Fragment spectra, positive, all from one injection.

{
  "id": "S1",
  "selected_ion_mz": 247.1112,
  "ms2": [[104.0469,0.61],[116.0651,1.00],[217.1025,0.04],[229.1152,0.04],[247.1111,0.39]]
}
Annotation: Best ion formula, uncertain: C10H19N2O3S+. Confidence 0.58. Retention time: 0.5 min.
Candidates for C10H18N2O3S [M+H]+, with the chance of each: Methionylproline, CSCCC(N)C(=O)N1CCCC1C(=O)O, p=0.48; something else, p=0.52

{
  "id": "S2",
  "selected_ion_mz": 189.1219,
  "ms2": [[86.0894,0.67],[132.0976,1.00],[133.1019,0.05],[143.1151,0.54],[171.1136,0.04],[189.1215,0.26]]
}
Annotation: The ion is C8H17N2O3+. A better scan would help confirm this. Some main peaks are unassigned, so the spectrum may be mixed. Retention time: 0.6 min.

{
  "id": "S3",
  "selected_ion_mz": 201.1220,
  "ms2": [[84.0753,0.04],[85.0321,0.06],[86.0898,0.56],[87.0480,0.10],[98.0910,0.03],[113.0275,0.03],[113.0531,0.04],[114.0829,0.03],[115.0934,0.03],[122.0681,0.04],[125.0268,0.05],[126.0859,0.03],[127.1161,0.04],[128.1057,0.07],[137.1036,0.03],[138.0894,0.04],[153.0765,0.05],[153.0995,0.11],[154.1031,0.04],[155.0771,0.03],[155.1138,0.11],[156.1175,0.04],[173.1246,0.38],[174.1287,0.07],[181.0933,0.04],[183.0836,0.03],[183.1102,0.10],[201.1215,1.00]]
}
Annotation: The ion is C9H17N2O3+. A better scan would help confirm this. Retention time: 0.6 min.

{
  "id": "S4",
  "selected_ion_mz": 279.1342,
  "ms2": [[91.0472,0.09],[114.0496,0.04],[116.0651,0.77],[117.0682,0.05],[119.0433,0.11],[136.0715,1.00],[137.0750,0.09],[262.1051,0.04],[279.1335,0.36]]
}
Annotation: Ion C14H19N2O4+, likely [M+H]+ of C14H18N2O4; structure open. Likely class: Carboxylic acids and derivatives. A better scan would help confirm this. Confidence 0.91. Retention time: 0.6 min.
Assigned peaks: m/z 279.1335 C14H19N2O4+ (precursor); m/z 262.1051 C14H16NO4+ (NH3 lost)
Candidates for C14H18N2O4 [M+H]+, with the chance of each: tyrosyl-proline, NC(Cc1ccc(O)cc1)C(=O)N1CCCC1C(=O)O, p=0.13; something else, p=0.87

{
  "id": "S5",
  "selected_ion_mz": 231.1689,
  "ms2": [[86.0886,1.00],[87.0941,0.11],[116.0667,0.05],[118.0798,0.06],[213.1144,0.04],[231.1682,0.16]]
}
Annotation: The ion is C11H23N2O3+. A better scan would help confirm this. Some main peaks are unassigned, so the spectrum may be mixed. Retention time: 0.7 min.

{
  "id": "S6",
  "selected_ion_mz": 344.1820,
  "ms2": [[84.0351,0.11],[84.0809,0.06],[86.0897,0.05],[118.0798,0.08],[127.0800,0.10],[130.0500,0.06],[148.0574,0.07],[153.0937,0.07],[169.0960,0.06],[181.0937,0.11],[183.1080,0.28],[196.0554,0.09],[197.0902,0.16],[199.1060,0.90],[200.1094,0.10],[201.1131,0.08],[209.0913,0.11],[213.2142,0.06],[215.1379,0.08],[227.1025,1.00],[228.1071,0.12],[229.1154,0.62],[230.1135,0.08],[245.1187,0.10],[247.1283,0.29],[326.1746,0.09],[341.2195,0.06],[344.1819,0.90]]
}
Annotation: Ion C15H26N3O6+, likely [M+H]+ of C15H25N3O6; structure open. A better scan would help confirm this. Confidence 0.91. Retention time: 0.7 min.
Assigned peaks: m/z 344.1819 C15H26N3O6+ (precursor); m/z 247.1283 C10H19N2O5+ (C5H7NO lost); m/z 230.1135 C9H16N3O4+; m/z 227.1025 C10H15N2O4+; m/z 215.1379 C10H19N2O3+; m/z 209.0913 C10H13N2O3+; m/z 199.1060 C9H15N2O3+; m/z 197.0902 C9H13N2O3+; m/z 196.0554 C4H10N3O6+; m/z 169.0960 C8H13N2O2+; m/z 130.0500 C5H8NO3+; m/z 84.0809 C5H10N+
Candidates for C15H25N3O6 [M+H]+, with the chance of each: NCCCCC(NC(=O)CCC(=O)O)C(=O)N1CCCC1C(=O)O (in silico), p=0.06; NCCCCC(NC(=O)C1CCCN1C(=O)CCC(=O)O)C(=O)O (in silico), p=0.04; something else, p=0.90

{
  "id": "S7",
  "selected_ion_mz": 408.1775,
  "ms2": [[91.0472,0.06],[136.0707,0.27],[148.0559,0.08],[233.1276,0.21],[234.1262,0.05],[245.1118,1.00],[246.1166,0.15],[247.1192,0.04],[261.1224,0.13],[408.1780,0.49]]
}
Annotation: Tentatively Tyr-Pro-Glu, NC(Cc1ccc(O)cc1)C(=O)N1CCCC1C(=O)NC(CCC(=O)O)C(=O)O or a related isomer (C19H25N3O7, [M+H]+). Confidence 0.52. Retention time: 0.7 min.
Assigned peaks: m/z 408.1780 C19H26N3O7+ (precursor); m/z 261.1224 C14H17N2O3+; m/z 245.1118 C10H17N2O5+; m/z 234.1262 C17H16N+; m/z 233.1276 C13H17N2O2+; m/z 136.0707 C3H10N3O3+
Candidates for C19H25N3O7 [M+H]+, with the chance of each: Tyr-Pro-Glu, NC(Cc1ccc(O)cc1)C(=O)N1CCCC1C(=O)NC(CCC(=O)O)C(=O)O, p=0.43; something else, p=0.57

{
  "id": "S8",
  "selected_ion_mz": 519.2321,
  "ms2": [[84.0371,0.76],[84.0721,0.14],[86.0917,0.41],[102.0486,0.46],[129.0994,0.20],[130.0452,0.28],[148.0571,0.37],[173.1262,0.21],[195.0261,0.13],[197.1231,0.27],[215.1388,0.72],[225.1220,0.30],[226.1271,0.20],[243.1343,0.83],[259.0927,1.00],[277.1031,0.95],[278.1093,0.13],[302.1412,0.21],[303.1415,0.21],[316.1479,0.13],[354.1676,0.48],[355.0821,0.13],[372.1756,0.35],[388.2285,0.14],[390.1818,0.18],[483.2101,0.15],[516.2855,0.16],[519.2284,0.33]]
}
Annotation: Ion C21H35N4O11+, likely [M+H]+ of C21H34N4O11; structure open. Likely class: Polypeptides. A better scan would help confirm this. Confidence 0.87. Retention time: 0.7 min.
Assigned peaks: m/z 519.2284 C21H35N4O11+ (precursor); m/z 483.2101 C21H31N4O9+ (2 H2O lost); m/z 388.2285 C17H32N4O6+•; m/z 372.1756 C16H26N3O7+; m/z 355.0821 C10H17N3O11+•; m/z 316.1479 C13H22N3O6+; m/z 277.1031 C10H17N2O7+; m/z 259.0927 C10H15N2O6+; m/z 243.1343 C11H19N2O4+; m/z 226.1271 C8H20NO6+; m/z 225.1220 C11H17N2O3+; m/z 215.1388 C10H19N2O3+; m/z 197.1231 C5H17N4O4+; m/z 195.0261 C7H5N3O4+•

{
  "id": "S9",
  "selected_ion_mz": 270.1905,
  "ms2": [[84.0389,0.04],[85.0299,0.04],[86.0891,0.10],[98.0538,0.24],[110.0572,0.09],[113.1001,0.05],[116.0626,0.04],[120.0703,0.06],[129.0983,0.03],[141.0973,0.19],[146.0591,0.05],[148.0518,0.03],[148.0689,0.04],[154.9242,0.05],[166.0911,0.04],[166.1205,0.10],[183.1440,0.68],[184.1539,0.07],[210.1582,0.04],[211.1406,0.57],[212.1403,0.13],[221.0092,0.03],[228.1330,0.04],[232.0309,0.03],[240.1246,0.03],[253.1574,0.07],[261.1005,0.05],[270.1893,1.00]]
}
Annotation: Ion C12H24N5O2+, likely [M+H]+ of C12H23N5O2; structure open. Retention time: 0.8 min.

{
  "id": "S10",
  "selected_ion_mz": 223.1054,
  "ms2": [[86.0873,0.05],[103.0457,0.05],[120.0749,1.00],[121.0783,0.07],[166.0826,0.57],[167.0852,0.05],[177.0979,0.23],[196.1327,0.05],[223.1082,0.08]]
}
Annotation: Best ion formula, uncertain: C9H16N2NaO3+. Another ion of the same compound would help confirm this. Retention time: 0.8 min.

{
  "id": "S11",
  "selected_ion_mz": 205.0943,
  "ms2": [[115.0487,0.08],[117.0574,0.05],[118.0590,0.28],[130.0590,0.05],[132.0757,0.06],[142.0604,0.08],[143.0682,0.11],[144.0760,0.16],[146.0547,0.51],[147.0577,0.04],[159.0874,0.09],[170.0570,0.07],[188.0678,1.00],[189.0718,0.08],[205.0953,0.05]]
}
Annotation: Precursor loses NH3 to 188.0678. Low-mass fragments fit 115.0487 C4H7N2O2+. Retention time: 0.8 min.

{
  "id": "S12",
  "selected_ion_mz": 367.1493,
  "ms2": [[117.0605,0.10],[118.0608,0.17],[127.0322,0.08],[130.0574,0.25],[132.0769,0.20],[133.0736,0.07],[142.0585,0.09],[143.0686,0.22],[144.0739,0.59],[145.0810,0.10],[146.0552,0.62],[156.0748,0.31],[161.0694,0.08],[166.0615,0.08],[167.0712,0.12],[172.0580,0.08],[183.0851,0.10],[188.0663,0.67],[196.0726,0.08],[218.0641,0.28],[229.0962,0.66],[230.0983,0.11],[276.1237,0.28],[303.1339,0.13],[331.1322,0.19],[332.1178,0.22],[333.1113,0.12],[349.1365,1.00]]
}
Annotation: Tentatively 1-beta-D-Glucopyranosyl-L-tryptophan, NC(Cc1cn(C2OC(CO)C(O)C(O)C2O)c2ccccc12)C(=O)O or a related isomer (C17H22N2O7, [M+H]+). Confidence 0.58. Retention time: 0.8 min.
Assigned peaks: m/z 349.1365 C17H21N2O6+ (H2O lost); m/z 303.1339 C16H19N2O4+ (CH2O2 + H2O lost); m/z 276.1237 C15H18NO4+ (C2H5NO3 lost); m/z 229.0962 C13H13N2O2+; m/z 218.0641 C8H12NO6+; m/z 183.0851 C6H15O6+; m/z 167.0712 C12H9N+•; m/z 161.0694 C9H9N2O+; m/z 143.0686 C7H11O3+
Candidates for C17H22N2O7 [M+H]+, with the chance of each: 1-beta-D-Glucopyranosyl-L-tryptophan, NC(Cc1cn(C2OC(CO)C(O)C(O)C2O)c2ccccc12)C(=O)O, p=0.43; O=C(O)C(Cc1c[nH]c2ccccc12)NCC(=O)C(O)C(O)C(O)CO, p=0.07; something else, p=0.50

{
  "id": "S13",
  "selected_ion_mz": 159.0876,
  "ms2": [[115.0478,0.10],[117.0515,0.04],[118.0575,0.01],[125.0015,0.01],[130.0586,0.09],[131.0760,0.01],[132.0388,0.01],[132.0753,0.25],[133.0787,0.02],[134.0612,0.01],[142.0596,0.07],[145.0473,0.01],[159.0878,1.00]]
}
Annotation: Best ion formula, uncertain: C5H11N4O2+. Confidence 0.75. Retention time: 0.8 min.
Assigned peaks: m/z 159.0878 C5H11N4O2+ (precursor); m/z 142.0596 C5H8N3O2+ (NH3 lost); m/z 132.0753 C4H10N3O2+ (HCN lost)

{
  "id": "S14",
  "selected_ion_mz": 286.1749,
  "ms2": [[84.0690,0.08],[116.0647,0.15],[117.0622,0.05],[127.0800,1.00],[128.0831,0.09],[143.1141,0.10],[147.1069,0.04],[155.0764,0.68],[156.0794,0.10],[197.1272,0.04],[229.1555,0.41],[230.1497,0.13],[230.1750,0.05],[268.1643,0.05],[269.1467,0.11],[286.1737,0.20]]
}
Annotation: Ion C13H24N3O4+, likely [M+H]+ of C13H23N3O4; structure open. Some main peaks are unassigned, so the spectrum may be mixed. Retention time: 0.9 min.

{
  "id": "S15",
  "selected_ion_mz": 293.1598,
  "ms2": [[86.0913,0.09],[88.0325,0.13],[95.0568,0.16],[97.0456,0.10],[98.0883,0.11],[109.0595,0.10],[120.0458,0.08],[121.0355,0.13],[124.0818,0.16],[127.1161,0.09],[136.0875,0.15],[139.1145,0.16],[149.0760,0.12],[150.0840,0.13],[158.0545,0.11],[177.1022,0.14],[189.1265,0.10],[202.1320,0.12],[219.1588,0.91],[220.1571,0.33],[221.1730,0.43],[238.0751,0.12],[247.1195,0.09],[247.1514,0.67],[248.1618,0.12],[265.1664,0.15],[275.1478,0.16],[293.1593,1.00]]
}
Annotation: The ion is C14H21N4O3+. Likely class: Carboxylic acids and derivatives. A better scan would help confirm this. Confidence 0.95. Retention time: 0.9 min.
Assigned peaks: m/z 293.1593 C14H21N4O3+ (precursor); m/z 275.1478 C14H19N4O2+ (H2O lost); m/z 265.1664 C13H21N4O2+ (CO lost); m/z 248.1618 C13H20N4O+•; m/z 220.1571 C13H20N2O+•; m/z 219.1588 C12H19N4+ (C2H2O3 lost); m/z 202.1320 C12H16N3+ (C2H5NO3 lost); m/z 177.1022 C10H13N2O+; m/z 158.0545 C5H8N3O3+; m/z 136.0875 C7H10N3+; m/z 109.0595 C2H9N2O3+

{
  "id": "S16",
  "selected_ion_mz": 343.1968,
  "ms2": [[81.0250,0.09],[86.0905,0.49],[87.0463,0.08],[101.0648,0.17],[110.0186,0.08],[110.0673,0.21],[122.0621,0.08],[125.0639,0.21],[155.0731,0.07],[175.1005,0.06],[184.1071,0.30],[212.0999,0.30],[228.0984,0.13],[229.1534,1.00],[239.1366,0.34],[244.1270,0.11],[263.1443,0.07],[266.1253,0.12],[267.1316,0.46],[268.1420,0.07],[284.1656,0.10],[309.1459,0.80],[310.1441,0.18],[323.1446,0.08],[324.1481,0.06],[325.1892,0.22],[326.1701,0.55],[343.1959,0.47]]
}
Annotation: Best ion formula, uncertain: C15H27N4O5+. Confidence 0.70. Retention time: 0.9 min.
Assigned peaks: m/z 343.1959 C15H27N4O5+ (precursor); m/z 326.1701 C15H24N3O5+ (NH3 lost); m/z 267.1316 C13H19N2O4+ (C2H8N2O lost); m/z 266.1253 C13H18N2O4+•; m/z 244.1270 C10H18N3O4+ (C5H9NO lost); m/z 239.1366 C12H19N2O3+; m/z 229.1534 C11H21N2O3+; m/z 184.1071 C8H14N3O2+

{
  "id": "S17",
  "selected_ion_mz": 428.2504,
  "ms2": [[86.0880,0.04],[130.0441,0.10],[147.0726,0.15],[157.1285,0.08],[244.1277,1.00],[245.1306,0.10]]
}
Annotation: Ion C19H34N5O6+, likely [M+H]+ of C19H33N5O6; structure open. Likely class: Polypeptides. A better scan would help confirm this. Confidence 0.88. Retention time: 0.9 min.
Assigned peaks: m/z 244.1277 C10H18N3O4+
Candidates for C19H33N5O6 [M+H]+, with the chance of each: CC(C)CC(NC(=O)C(C)N)C(=O)N1CCCC1C(=O)NC(CCC(N)=O)C(=O)O (in silico), p=0.11; CCC(C)C(NC(=O)C(C)N)C(=O)N1CCCC1C(=O)NC(CCC(N)=O)C(=O)O (in silico), p=0.06; something else, p=0.83

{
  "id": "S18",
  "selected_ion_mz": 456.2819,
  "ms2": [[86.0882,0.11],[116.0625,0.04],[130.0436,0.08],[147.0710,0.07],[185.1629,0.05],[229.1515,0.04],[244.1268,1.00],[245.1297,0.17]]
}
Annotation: Best ion formula, uncertain: C21H38N5O6+. A better scan would help confirm this. Confidence 0.80. Retention time: 0.9 min.
Assigned peaks: m/z 244.1268 C10H18N3O4+

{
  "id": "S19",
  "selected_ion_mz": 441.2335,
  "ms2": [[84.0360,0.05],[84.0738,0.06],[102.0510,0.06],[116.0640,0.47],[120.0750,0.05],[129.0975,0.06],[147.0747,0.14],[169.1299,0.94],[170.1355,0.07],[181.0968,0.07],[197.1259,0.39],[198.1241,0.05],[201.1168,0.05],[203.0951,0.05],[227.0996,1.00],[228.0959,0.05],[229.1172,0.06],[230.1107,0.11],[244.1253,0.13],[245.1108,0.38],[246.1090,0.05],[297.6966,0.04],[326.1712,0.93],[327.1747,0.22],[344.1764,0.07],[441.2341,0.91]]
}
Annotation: Ion C20H33N4O7+, likely [M+H]+ of C20H32N4O7; structure open. A better scan would help confirm this. Confidence 0.77. Retention time: 1.0 min.
Assigned peaks: m/z 441.2341 C20H33N4O7+ (precursor); m/z 326.1712 C15H24N3O5+; m/z 245.1108 C10H17N2O5+; m/z 229.1172 C10H17N2O4+; m/z 228.0959 C9H14N3O4+; m/z 198.1241 C9H16N3O2+; m/z 181.0968 C9H13N2O2+

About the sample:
Species named by the depositors: Homo sapiens
MS platform: maXis
Strain: Lactobacillus jensenii 269-3
Setting: aerobic
Extract: SPE, 100% methanol elution
Material: culture supernatant
Medium: tryptic soy broth
Method: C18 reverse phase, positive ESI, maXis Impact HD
Data set: HMP cultures full set
